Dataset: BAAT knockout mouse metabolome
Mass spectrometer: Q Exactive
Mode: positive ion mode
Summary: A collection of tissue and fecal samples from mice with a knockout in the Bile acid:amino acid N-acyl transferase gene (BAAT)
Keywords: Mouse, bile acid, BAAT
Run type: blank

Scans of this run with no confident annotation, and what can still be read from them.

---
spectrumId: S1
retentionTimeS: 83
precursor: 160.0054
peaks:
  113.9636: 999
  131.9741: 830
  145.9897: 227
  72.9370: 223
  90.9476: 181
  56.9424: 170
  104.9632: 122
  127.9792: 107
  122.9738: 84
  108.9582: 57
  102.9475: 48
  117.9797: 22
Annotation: Reads as inorganic or metal-containing ion. Confidence 0.80.

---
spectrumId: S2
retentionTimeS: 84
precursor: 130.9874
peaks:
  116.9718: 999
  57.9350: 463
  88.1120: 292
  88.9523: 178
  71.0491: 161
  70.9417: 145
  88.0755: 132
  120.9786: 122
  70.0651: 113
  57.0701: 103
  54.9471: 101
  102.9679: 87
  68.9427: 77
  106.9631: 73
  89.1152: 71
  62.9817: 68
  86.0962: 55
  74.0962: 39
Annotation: Reads as inorganic or metal-containing ion. Confidence 0.80.

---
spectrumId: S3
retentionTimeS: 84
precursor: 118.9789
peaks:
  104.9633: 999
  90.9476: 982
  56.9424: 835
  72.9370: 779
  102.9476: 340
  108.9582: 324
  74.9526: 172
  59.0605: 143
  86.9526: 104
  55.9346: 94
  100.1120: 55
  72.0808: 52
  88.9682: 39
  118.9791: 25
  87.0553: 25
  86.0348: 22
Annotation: Reads as inorganic or metal-containing ion. Confidence 0.80.

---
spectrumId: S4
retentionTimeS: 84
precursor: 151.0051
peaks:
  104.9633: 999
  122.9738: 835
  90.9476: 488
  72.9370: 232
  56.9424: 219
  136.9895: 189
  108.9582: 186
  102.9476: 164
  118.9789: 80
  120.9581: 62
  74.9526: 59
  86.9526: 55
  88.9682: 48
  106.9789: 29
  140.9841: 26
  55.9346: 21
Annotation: Reads as inorganic or metal-containing ion. Confidence 0.80.

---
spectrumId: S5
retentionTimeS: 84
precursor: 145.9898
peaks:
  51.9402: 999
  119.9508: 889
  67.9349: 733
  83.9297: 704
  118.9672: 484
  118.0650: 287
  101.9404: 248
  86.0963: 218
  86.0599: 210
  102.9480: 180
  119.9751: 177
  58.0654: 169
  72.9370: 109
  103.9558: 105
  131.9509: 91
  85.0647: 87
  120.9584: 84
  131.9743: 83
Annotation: Reads as inorganic or metal-containing ion. Confidence 0.80.

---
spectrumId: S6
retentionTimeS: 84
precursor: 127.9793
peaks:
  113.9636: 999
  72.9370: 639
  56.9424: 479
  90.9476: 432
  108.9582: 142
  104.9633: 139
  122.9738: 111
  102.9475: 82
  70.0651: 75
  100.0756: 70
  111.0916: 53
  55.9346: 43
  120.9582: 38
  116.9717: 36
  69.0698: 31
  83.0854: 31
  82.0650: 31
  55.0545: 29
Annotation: Reads as inorganic or metal-containing ion. Confidence 0.80.

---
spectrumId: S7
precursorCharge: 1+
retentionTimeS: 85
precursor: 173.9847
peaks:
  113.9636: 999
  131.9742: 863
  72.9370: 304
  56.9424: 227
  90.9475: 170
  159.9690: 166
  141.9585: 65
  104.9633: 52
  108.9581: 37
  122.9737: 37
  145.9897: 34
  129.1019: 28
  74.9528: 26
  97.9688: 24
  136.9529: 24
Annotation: Reads as inorganic or metal-containing ion. Confidence 0.80.

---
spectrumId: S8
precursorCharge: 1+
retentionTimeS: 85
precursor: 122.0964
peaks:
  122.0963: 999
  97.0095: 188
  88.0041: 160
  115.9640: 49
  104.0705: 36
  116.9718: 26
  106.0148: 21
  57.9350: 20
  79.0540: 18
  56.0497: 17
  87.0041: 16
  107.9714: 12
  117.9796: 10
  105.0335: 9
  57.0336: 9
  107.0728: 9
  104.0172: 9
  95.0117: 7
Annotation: Tentative composition C8H12N+.

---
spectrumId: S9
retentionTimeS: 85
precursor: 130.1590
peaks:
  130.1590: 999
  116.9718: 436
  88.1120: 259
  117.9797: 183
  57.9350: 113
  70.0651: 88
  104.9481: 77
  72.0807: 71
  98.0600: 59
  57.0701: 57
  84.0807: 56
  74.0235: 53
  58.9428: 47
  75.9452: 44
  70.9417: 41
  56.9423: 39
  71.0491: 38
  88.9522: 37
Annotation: Tentative composition C8H20N+.

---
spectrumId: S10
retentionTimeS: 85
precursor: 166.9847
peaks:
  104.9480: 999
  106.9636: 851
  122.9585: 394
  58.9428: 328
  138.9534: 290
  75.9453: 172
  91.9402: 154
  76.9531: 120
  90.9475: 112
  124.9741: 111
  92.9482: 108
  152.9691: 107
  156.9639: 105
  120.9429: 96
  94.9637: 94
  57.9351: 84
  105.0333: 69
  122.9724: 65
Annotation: Reads as inorganic or metal-containing ion. Confidence 0.80.

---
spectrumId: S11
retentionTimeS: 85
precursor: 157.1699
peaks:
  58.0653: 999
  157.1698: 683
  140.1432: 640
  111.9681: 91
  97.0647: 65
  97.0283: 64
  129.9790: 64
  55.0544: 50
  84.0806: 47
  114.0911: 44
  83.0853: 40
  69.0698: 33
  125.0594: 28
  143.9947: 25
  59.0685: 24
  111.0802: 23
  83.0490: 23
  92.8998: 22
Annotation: Likely formula C9H20N2 ([M+H]+, ion C9H21N2+). Likely class: Piperidines. Confidence 0.90.
Peak assignments: m/z 55.0544 C4H7+; m/z 58.0653 C3H8N+; m/z 84.0806 C5H10N+; m/z 140.1432 C9H18N+; m/z 157.1698 C9H21N2+ (precursor)

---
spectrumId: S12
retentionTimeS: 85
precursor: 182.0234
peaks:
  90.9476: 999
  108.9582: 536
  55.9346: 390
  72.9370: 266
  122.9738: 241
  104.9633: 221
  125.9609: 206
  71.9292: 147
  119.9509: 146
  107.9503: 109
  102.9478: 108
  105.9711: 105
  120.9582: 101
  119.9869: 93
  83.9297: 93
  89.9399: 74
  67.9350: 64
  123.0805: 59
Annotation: Reads as inorganic or metal-containing ion. Confidence 0.80.

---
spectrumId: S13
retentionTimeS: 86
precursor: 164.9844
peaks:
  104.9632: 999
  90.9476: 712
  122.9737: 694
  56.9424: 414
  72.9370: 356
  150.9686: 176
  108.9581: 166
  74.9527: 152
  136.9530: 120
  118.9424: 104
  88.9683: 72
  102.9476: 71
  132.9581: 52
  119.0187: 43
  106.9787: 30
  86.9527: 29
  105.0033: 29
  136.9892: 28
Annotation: Reads as inorganic or metal-containing ion. Confidence 0.80.

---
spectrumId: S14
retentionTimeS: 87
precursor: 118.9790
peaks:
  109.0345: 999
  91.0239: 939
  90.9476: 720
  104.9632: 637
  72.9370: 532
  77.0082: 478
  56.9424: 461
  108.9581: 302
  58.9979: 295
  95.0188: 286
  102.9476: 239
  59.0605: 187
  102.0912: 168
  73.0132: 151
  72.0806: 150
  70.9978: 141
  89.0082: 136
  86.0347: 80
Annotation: Reads as inorganic or metal-containing ion. This scan alone may not settle the call. Confidence 0.78.

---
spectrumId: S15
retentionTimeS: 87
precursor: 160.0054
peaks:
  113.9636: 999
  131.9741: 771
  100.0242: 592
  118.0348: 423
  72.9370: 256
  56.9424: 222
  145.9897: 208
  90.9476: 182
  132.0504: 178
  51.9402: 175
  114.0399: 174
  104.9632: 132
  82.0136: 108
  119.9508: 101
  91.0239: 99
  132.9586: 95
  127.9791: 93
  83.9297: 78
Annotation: Reads as inorganic or metal-containing ion. This scan alone may not settle the call. Confidence 0.78.

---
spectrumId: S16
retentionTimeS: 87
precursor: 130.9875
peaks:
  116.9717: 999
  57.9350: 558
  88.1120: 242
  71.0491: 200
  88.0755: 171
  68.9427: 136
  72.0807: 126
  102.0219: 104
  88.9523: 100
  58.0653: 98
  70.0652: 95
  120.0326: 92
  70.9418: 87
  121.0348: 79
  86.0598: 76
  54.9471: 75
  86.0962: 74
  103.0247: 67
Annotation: Reads as inorganic or metal-containing ion. Confidence 0.80.

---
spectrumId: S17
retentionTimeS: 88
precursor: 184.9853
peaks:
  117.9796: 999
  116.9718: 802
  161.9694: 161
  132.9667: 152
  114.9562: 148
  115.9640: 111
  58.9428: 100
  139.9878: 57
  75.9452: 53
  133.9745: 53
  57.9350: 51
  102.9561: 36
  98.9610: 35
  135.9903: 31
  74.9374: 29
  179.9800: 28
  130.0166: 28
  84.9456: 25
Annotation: Reads as inorganic or metal-containing ion. Confidence 0.80.

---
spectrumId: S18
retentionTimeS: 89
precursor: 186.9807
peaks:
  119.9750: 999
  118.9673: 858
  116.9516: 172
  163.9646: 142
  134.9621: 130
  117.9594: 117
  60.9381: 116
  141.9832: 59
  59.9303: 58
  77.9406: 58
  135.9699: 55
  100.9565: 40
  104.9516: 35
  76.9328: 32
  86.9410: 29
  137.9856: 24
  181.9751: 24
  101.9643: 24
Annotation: Reads as inorganic or metal-containing ion. Confidence 0.80.

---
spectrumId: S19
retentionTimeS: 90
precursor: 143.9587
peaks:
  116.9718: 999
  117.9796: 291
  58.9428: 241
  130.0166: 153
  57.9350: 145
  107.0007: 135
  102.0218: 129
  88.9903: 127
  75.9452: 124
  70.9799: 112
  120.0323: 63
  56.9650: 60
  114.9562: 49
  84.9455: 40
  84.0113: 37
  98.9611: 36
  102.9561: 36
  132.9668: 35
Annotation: Reads as inorganic or metal-containing ion. Confidence 0.80.

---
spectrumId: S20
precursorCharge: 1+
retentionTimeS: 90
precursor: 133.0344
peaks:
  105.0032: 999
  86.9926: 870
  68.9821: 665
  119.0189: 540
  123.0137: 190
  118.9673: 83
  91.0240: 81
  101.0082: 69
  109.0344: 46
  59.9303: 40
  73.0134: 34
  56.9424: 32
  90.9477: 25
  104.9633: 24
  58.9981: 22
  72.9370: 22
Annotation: Reads as magnesium adduct ion (MgC3H9O4+). Confidence 0.97.

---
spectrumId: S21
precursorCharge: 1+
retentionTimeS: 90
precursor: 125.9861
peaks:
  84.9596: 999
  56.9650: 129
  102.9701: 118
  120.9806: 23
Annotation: Reads as calcium adduct ion (CaC3H4NO2+). Confidence 0.65.

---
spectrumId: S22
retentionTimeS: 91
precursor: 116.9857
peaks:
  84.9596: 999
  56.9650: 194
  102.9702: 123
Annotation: Reads as inorganic or metal-containing ion. Confidence 0.80.

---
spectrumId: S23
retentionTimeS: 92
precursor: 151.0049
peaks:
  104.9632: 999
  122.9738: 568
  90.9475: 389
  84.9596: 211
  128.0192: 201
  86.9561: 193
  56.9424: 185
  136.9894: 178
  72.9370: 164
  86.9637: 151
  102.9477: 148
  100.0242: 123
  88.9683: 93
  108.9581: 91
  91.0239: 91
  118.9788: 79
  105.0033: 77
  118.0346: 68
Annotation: Reads as inorganic or metal-containing ion. Confidence 0.80.

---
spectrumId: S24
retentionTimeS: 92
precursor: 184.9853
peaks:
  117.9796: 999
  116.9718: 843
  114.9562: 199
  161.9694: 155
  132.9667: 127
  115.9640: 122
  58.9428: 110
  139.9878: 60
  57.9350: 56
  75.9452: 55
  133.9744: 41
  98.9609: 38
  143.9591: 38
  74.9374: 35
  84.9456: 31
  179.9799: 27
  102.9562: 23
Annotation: Reads as inorganic or metal-containing ion. Confidence 0.80.

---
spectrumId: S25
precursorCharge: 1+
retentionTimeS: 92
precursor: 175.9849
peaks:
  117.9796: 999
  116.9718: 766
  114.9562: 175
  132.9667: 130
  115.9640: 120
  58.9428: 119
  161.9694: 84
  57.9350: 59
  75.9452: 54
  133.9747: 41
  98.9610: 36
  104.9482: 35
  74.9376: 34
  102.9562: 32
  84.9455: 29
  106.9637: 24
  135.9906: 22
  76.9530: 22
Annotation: Reads as inorganic or metal-containing ion. Confidence 0.80.
